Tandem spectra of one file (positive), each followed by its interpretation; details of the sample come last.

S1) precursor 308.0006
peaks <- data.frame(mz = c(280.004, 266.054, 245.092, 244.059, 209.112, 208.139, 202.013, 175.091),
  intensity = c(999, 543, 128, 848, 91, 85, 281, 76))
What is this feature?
Likely inorganic or metal-containing ion. A better scan would help confirm this. It comes off at 55.4 min. Collision energy 35.

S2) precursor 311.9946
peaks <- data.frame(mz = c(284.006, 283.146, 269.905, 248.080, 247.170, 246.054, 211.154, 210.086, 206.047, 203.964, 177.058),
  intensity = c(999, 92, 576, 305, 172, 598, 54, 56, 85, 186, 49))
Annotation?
Likely inorganic or metal-containing ion. A better scan would help confirm this. It comes off at 56.0 min. Collision energy 35.

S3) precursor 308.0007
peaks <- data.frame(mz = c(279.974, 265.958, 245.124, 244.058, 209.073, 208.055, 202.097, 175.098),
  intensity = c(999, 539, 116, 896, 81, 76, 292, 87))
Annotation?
Likely inorganic or metal-containing ion. A better scan would help confirm this. It comes off at 56.2 min. Collision energy 35.

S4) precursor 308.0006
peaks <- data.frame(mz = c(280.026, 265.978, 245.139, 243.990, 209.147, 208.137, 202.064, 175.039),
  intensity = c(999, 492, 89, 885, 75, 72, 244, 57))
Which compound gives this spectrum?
Likely inorganic or metal-containing ion. A better scan would help confirm this. It comes off at 56.8 min. Collision energy 35.

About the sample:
Species named by the depositors: Brassica oleracea var. capitata
Mass spectrometer: LTQ-FT (Thermo Fisher Scientific)
Sample metadata: tissue: leaf; cultivar: Kanroku; organism: Brassica oleracea var. capitata
Project: Comparison of leaf metabolites among cabbage varieties
